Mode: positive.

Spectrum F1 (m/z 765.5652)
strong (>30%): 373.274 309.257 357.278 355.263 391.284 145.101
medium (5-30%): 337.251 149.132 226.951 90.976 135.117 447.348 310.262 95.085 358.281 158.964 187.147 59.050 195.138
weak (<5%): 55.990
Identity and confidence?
Ion formula probably C48H77O7+. Estimated probability 0.66. Retention 8.4 min.
Candidates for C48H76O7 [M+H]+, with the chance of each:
  CC(CCC(=O)OC1CCC2(C)C(CCC3C2CC(O)C2(C)C(C(C)CCC(=O)O)CCC32)C1)C1CCC2C3CCC4CC(O)CCC4(C)C3CC(=O)C12C, p=29%
  CC(CCC(=O)O)C1CCC2C3C(O)CC4CC(OC(=O)CCC(C)C5CCC6C7CCC8CC(O)CCC8(C)C7CC(=O)C56C)CCC4(C)C3CCC12C (in silico), p=4%
  not listed, p=67%
Peaks:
  59.050 = C3H7O+
  95.085 = C7H11+
  135.117 = C10H15+
  145.101 = C11H13+
  149.132 = C11H17+
  187.147 = C14H19+
  195.138 = C12H19O2+
  309.257 = C23H33+
  337.251 = C24H33O+
  355.263 = C24H35O2+
  357.278 = C24H37O2+
  373.274 = C24H37O3+
  391.284 = C24H39O4+
  447.348 = C28H47O4+

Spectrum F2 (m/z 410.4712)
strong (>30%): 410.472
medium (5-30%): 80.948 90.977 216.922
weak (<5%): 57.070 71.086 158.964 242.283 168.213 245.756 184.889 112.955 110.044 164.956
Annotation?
By mass alone: 71.086 C5H11+, 57.070 C4H9+. Formula: undetermined. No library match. Retention 8.6 min.

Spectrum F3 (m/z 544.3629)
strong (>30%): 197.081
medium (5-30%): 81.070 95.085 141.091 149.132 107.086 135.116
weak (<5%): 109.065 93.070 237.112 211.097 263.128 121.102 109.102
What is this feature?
Candidate ion formulas, none certain: C32H50NO6+ (score 0.84, explains 90%). If C32H50NO6+: main product ions: 237.112 C13H17O4+, 211.097 C11H15O4+, 197.081 C10H13O4+, 149.132 C11H17+, 141.091 C8H13O2+, 135.116 C10H15+, 109.065 C7H9O+, 107.086 C8H11+, 95.085 C7H11+, 93.070 C7H9+, 81.070 C6H9+. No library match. Retention 8.7 min.

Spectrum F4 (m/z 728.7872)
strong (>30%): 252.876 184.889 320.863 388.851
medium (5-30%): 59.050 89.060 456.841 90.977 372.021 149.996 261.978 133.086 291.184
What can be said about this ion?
By mass alone: 89.060 C4H9O2+, 59.050 C3H7O+. Formula: undetermined. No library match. Retention 8.9 min.

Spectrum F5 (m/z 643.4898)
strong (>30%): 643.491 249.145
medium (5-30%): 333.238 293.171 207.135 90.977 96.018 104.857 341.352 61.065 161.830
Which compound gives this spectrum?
By mass alone: 61.065 C3H9O+. Candidate ion formulas, none certain: C35H67N2O8+ (score 0.22, explains 68%). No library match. Retention 9.3 min.

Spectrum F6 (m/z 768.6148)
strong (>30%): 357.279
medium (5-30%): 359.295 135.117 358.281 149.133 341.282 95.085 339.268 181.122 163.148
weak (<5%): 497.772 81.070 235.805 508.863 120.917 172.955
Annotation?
Tentatively CC(CCC(=O)O)C1CCC2C3CCC4CC(OC(=O)CCC(C)C5CCC6C7C(O)CC8CC(O)CCC8(C)C7CCC56C)CCC4(C)C3CCC12C or a related isomer (C48H78O6, [M+NH4]+). Estimated probability 0.51. Retention 9.5 min.
Candidates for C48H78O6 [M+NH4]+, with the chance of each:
  CC(CCC(=O)O)C1CCC2C3CCC4CC(OC(=O)CCC(C)C5CCC6C7C(O)CC8CC(O)CCC8(C)C7CCC56C)CCC4(C)C3CCC12C, p=6%
  CC(CCC(=O)O)C1CCC2C3CCC4CC(OC(=O)CCC(C)C5CCC6C7CC(O)C8CC(O)CCC8(C)C7CCC56C)CCC4(C)C3CCC12C, p=5%
  CC(CCC(=O)OC1CCC2(C)C(C1)CC(O)C1C2CCC2(C)C(C(C)CCC(=O)O)CCC12)C1CCC2C3C(O)CC4CCCCC4(C)C3CCC12C, p=4%
  not listed, p=85%
Peaks:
  81.070 = C6H9+
  95.085 = C7H11+
  135.117 = C10H15+
  149.133 = C11H17+
  163.148 = C12H19+
  181.122 = C11H17O2+
  339.268 = C24H35O+
  341.282 = C24H37O+
  357.279 = C24H37O2+
  359.295 = C24H39O2+

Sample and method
Sample origin: Homo sapiens
Mass spectrometer: Q Exactive
Study design: Human stool samples were stored either dry or in buffer to optimise fecal metabolomics sample handling. Paired samples from the same specimens were compared between the two storage conditions, alongside blanks, washes and standard mixes.
This injection: material: stool; treatment: stored dry (no buffer); method: C18 RP UHPLC positive, Q Exactive
Dataset: Neurogerm Core buffer-stored samples.
MassIVE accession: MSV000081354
